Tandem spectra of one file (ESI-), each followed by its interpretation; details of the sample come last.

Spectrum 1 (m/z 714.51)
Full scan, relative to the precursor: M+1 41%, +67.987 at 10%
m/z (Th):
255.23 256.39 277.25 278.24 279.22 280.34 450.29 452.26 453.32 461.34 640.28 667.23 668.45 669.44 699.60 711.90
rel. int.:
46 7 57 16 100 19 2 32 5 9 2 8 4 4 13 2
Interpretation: Tentative composition C39H73NO8P-. This spectrum alone may not be enough to confirm it. Confidence 0.57. RT = 79.2 min CE 35.

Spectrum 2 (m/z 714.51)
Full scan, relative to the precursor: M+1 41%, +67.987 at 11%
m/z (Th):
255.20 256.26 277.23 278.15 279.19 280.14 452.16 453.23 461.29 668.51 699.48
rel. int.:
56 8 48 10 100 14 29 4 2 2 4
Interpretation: Tentative composition C39H73NO8P-. This spectrum alone may not be enough to confirm it. RT = 76.7 min CE 35.

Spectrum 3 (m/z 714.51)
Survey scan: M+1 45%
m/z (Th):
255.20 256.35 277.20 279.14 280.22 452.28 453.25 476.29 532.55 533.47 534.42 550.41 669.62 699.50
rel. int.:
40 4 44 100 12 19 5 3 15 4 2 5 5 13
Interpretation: Tentative composition C39H73NO8P-. This spectrum alone may not be enough to confirm it. Confidence 0.58. RT = 77.1 min CE 35.

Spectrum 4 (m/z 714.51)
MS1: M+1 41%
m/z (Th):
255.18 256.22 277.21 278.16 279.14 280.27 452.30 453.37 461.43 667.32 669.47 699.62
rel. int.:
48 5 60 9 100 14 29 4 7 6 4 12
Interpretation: Tentative composition C39H73NO8P-. This spectrum alone may not be enough to confirm it. Confidence 0.63. RT = 79.4 min CE 35.

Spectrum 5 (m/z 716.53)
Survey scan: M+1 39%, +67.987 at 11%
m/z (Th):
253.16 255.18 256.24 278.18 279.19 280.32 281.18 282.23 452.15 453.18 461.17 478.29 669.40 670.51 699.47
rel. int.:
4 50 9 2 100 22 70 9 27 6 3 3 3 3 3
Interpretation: Tentative composition C39H75NO8P-. This spectrum alone may not be enough to confirm it. Confidence 0.56. RT = 75.6 min CE 35.

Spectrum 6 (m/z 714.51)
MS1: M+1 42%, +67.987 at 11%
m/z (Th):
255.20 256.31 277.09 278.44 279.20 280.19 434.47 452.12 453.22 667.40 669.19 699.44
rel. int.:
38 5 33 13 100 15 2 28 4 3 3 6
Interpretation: Tentative composition C39H73NO8P-. This spectrum alone may not be enough to confirm it. Confidence 0.62. RT = 76.3 min CE 35.

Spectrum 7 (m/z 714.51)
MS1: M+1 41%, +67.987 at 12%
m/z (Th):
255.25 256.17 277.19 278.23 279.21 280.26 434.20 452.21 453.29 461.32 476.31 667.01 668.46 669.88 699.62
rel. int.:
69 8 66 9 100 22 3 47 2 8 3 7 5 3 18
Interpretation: Tentative composition C39H73NO8P-. This spectrum alone may not be enough to confirm it. Confidence 0.52. RT = 79.3 min CE 35.

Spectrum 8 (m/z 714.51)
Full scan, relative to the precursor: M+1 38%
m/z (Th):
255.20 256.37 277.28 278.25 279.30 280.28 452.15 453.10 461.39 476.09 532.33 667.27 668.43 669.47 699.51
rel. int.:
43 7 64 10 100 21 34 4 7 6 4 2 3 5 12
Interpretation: Tentative composition C39H73NO8P-. This spectrum alone may not be enough to confirm it. RT = 78.9 min CE 35.

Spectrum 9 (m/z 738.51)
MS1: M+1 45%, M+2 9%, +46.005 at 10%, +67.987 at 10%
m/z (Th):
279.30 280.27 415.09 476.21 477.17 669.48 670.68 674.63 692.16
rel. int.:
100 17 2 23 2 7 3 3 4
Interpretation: Tentative composition C41H73NO8P-. This spectrum alone may not be enough to confirm it. Confidence 0.61. RT = 77.1 min CE 35.

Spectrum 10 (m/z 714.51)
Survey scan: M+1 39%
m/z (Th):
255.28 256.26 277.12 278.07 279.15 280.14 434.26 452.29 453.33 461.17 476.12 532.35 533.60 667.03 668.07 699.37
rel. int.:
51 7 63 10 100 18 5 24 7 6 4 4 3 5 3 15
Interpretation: Tentative composition C39H73NO8P-. This spectrum alone may not be enough to confirm it. Confidence 0.60. RT = 79.0 min CE 35.

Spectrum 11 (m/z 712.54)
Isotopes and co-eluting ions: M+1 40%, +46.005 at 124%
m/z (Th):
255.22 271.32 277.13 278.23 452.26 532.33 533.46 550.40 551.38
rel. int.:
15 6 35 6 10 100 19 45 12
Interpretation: Tentative composition C40H74NO9-. This spectrum alone may not be enough to confirm it. RT = 78.0 min CE 35.

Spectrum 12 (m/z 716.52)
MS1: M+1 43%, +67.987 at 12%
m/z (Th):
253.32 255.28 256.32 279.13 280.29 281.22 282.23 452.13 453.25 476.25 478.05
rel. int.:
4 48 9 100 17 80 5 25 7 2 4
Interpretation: Tentative composition C39H75NO8P-. This spectrum alone may not be enough to confirm it. RT = 75.3 min CE 35.

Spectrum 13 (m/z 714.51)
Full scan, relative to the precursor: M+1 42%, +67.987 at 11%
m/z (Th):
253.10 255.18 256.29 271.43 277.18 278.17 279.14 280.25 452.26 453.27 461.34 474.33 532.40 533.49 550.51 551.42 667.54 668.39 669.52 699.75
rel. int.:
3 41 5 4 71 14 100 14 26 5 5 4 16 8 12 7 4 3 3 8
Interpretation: Tentative composition C39H73NO8P-. This spectrum alone may not be enough to confirm it. Confidence 0.53. RT = 78.6 min CE 35.

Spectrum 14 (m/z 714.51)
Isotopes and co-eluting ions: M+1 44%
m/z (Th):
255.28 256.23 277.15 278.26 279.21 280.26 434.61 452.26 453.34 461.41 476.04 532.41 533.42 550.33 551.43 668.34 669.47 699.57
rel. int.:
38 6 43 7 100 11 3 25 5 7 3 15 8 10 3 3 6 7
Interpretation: Tentative composition C39H73NO8P-. This spectrum alone may not be enough to confirm it. Confidence 0.60. RT = 78.5 min CE 35.

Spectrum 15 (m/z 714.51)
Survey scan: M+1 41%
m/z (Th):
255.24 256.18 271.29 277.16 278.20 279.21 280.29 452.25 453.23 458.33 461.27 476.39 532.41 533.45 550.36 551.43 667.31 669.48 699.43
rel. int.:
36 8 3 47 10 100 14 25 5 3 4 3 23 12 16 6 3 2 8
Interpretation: Tentative composition C39H73NO8P-. This spectrum alone may not be enough to confirm it. Confidence 0.56. RT = 78.4 min CE 35.
